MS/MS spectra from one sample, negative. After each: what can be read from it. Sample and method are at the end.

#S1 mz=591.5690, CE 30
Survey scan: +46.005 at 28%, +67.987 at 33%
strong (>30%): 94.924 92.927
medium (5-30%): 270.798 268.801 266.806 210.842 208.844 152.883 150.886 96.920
Likely inorganic or metal-containing ion. Eluted at 1.2 min.

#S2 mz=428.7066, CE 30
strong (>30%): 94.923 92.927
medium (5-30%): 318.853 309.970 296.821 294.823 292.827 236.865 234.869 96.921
Likely inorganic or metal-containing ion. Eluted at 1.2 min.

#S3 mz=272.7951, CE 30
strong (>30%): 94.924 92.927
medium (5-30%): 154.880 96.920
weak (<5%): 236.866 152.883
Likely inorganic or metal-containing ion. Eluted at 1.2 min.

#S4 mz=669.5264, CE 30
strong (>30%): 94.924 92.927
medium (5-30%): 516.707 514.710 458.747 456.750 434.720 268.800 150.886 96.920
Likely inorganic or metal-containing ion. Eluted at 1.2 min.

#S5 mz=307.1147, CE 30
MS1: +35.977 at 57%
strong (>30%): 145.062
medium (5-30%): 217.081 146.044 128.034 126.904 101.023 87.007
Likely formula C11H20N2O8 ([M-H]-, ion C11H19N2O8-). Class: Carboxylic acids and derivatives. Eluted at 1.2 min.
Annotated peaks: 87.007 C3H3O3- | 101.023 C4H5O3- | 128.034 C5H6NO3- | 145.062 C5H9N2O3- | 146.044 C5H8NO4- | 217.081 C8H13N2O5- loss of C3H6O3

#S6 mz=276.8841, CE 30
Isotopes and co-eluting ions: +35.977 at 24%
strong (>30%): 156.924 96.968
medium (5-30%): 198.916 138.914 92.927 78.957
Likely inorganic or metal-containing ion. Eluted at 1.3 min.

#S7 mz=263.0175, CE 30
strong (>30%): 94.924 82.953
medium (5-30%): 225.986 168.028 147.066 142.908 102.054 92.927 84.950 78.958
Likely inorganic or metal-containing ion. Eluted at 1.3 min.

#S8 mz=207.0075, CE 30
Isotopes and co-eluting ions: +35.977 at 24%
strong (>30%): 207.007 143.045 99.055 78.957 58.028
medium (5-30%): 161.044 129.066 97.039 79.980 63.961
Likely formula C5H8N2O5S ([M-H]-, ion C5H7N2O5S-). Much of the strong signal is not assigned to this ion. Eluted at 1.3 min.

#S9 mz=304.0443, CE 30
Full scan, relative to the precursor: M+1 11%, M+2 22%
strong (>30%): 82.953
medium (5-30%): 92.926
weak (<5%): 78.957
Likely inorganic or metal-containing ion. Eluted at 1.4 min.

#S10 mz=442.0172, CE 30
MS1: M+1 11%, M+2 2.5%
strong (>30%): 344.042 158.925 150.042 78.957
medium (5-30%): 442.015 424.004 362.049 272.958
Likely Guanosine diphosphate, Nc1nc(=O)c2ncn(C3OC(COP(=O)(O)OP(=O)(O)O)C(O)C3O)c2[nH]1 (C10H15N5O11P2, [M-H]-). Eluted at 1.4 min.

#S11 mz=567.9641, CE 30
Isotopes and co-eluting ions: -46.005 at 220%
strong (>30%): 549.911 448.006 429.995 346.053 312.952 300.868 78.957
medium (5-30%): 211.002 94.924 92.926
Likely inorganic or metal-containing ion. Eluted at 1.5 min.

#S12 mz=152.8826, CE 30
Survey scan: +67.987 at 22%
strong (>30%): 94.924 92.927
Likely inorganic or metal-containing ion. This scan alone may not settle the call. Eluted at 1.5 min.

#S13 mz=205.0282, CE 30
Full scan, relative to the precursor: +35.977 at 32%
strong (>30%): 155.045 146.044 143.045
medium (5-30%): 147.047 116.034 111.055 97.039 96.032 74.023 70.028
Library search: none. No confident formula. Eluted at 1.5 min.

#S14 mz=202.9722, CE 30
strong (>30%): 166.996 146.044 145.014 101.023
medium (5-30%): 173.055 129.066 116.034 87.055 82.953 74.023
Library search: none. No confident formula. Eluted at 1.5 min.

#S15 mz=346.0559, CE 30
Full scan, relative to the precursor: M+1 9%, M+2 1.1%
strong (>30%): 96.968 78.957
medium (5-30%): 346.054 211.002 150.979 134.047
Ion formula C10H13N5O7P-; adduct and structure open. Much of the strong signal is not assigned to this ion. Eluted at 1.5 min.

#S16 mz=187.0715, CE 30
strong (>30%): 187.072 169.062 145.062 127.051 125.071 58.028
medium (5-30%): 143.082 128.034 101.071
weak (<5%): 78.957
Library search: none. No confident formula. Neutral losses: C5H7NO3 to 58.028. Eluted at 1.6 min.

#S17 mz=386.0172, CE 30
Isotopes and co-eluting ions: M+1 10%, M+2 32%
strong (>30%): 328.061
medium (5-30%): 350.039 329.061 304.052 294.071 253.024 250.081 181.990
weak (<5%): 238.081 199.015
Best ion formula, uncertain: C9H14N3O10P2-. This scan alone may not settle the call. Much of the strong signal is not assigned to this ion. Eluted at 1.6 min.

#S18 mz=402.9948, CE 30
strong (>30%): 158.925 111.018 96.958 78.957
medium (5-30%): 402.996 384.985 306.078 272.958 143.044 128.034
[M-H]- of C9H14N2O12P2; best candidate, uncertain: Uridine 5'-diphosphate, O=c1ccn(C2OC(COP(=O)(O)OP(=O)(O)O)C(O)C2O)c(=O)[nH]1. Much of the strong signal is not assigned to this ion. Eluted at 1.6 min.

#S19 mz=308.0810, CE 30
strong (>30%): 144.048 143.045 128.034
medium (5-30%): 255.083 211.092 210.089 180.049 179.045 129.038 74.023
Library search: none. No confident formula. Eluted at 1.7 min.

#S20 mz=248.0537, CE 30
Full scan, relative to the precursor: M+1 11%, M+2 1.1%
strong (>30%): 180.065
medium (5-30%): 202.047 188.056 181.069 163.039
Best ion formula, uncertain: C10H11NNaO5-. Class: Carboxylic acids and derivatives. Another ion of the same compound would help confirm this. Eluted at 2.1 min.
Annotated peaks: 163.039 C9H7O3- loss of CH4NNaO2 | 180.065 C9H10NO3- loss of CHNaO2 | 202.047 C9H9NNaO3- loss of CH2O2

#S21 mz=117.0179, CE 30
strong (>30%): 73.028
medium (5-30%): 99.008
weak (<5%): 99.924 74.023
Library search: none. No confident formula. Neutral losses: CO2 to 73.028. Eluted at 2.1 min.

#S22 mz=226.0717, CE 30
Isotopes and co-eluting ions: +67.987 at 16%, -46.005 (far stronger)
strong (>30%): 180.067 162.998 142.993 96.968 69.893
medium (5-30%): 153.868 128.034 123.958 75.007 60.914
Best ion formula, uncertain: C10H12NO5-. This scan alone may not settle the call. Much of the strong signal is not assigned to this ion. Eluted at 2.2 min.

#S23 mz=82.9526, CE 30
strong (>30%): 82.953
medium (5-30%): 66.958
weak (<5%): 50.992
Likely inorganic or metal-containing ion. This scan alone may not settle the call. Eluted at 2.2 min.

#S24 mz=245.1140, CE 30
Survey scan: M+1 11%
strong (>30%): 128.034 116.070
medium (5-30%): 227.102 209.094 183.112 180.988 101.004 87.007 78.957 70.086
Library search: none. No confident formula. Neutral losses: C5H7NO3 to 116.070. Eluted at 3.8 min.

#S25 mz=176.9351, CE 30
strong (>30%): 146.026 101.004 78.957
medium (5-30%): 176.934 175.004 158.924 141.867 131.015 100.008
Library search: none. No confident formula. Neutral losses: H2O to 158.924, H3PO4 to 78.957. Eluted at 3.9 min.

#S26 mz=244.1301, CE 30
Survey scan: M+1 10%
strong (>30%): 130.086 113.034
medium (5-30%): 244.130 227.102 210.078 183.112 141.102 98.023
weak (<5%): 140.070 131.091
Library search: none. No confident formula. Neutral losses: NH3 to 227.102. Eluted at 4.1 min.

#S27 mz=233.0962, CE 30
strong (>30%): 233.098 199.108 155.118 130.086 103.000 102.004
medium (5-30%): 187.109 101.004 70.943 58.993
Likely formula C9H18N2O3S ([M-H]-, ion C9H17N2O3S-). Eluted at 4.7 min.

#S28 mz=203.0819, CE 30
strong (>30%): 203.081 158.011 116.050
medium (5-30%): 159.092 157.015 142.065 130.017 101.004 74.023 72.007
Likely Tryptophan, NC(Cc1c[nH]c2ccccc12)C(=O)O (C11H12N2O2, [M-H]-). Class: Indoles and derivatives. Eluted at 5.0 min.
Structure candidates for C11H12N2O2 [M-H]-, most likely first: Tryptophan, NC(Cc1c[nH]c2ccccc12)C(=O)O (0.89) | none of these (0.11)
Annotated peaks: 74.023 C2H4NO2- glycinate | 116.050 C8H6N- from *c1c[nH]c2ccccc12 | 142.065 C10H8N- loss of CH3NO2 | 159.092 C10H11N2- loss of CO2 | 203.081 precursor

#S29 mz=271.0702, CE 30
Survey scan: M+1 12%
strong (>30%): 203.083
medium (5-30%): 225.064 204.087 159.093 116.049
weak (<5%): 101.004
Ion formula C12H12N2NaO4-; adduct and structure open. Another ion of the same compound would help confirm this. Eluted at 5.0 min.

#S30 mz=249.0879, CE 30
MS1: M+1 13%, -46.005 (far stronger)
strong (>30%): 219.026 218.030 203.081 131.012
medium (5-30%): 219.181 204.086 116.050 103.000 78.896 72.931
Ion formula C12H13N2O4-; adduct and structure open. Another ion of the same compound would help confirm this. Much of the strong signal is not assigned to this ion. Eluted at 5.0 min.

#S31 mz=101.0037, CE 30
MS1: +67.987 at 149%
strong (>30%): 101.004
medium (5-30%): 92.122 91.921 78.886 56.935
Likely inorganic or metal-containing ion. Eluted at 6.0 min.

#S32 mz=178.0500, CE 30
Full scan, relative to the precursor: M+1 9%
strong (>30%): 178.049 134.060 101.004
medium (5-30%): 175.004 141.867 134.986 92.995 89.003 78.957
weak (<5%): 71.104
Likely formula C9H9NO3 ([M-H]-, ion C9H8NO3-). Eluted at 6.0 min.
Structure candidates for C9H9NO3 [M-H]-, most likely first: 4-Acetamidobenzoic acid, CC(=O)Nc1ccc(C(=O)O)cc1 (0.12) | Hippuric acid, O=C(O)CNC(=O)c1ccccc1 (0.05) | 3-(3-amino-5-hydroxyphenyl)prop-2-enoic acid, Nc1cc(O)cc(C=CC(=O)O)c1 (0.04) | none of these (0.79)
Annotated peaks: 134.060 C8H8NO- loss of CO2 | 178.049 precursor

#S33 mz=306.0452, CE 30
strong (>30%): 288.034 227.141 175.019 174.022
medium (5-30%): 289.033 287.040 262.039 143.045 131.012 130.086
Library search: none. No confident formula. Eluted at 6.8 min.

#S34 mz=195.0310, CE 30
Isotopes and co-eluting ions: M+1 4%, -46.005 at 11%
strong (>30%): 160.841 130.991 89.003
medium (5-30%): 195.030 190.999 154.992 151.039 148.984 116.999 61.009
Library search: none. No confident formula. Eluted at 7.1 min.

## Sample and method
Sample origin: Homo sapiens
Mass spectrometer: Agilent 6545 QTOF
Study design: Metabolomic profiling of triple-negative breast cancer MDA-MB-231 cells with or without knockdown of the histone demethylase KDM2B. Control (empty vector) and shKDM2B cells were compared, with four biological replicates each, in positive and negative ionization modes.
Extract: 80% methanol
Material: breast cancer cells
Genotype: KDM2B knockdown (shKDM2B)
Strain: MDA-MB-231
This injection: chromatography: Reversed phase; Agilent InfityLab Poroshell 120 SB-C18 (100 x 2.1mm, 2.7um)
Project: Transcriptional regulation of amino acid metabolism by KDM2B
